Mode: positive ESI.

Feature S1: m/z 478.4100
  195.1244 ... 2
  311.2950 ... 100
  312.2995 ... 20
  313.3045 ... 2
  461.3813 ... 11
The ion is C26H56NO6+. Much of the strong signal is not assigned to this ion. Observed at 491 s.

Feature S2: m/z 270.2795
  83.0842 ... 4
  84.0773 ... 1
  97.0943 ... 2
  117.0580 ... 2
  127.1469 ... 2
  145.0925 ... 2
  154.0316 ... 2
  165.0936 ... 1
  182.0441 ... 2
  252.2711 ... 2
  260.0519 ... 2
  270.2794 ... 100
The ion is C17H36NO+. A better scan would help confirm this. Observed at 485 s.

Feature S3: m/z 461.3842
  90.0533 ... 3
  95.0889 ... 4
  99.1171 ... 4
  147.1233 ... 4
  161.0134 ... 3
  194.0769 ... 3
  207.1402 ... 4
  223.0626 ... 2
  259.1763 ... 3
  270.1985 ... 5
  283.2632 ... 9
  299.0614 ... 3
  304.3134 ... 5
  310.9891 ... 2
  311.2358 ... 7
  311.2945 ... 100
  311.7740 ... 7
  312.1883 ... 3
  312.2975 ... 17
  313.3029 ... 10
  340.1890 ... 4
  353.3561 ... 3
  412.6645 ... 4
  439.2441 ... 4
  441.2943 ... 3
[M+H]+ of C26H52O6; a weak lead is 2-[2-[2-(2-hydroxyethoxy)ethoxy]ethoxy]ethyl octadecanoate, CCCCCCCCCCCCCCCCCC(=O)OCCOCCOCCOCCO or something close to it. A better scan would help confirm this. Observed at 488 s.
Chance of each structure for C26H52O6 [M+H]+: 0.54 2-[2-[2-(2-hydroxyethoxy)ethoxy]ethoxy]ethyl octadecanoate, CCCCCCCCCCCCCCCCCC(=O)OCCOCCOCCOCCO; 0.46 not listed
Peak formulas, by exact mass: 311.2945: C20H39O2+; 283.2632: C18H35O2+; 99.1171: C7H15+

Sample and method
Organism or sample type: Homo sapiens
MS platform: maXis impact HD
Study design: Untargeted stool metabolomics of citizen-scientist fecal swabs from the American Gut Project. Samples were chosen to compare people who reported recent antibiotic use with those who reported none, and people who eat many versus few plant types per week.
Extract: 90% ethanol-water
Method: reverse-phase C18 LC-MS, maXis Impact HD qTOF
Material: stool (fecal swab)
Title: American Gut Phase 1 - Metabolomics
Tags: human, stool, fecal, metabolome
Repository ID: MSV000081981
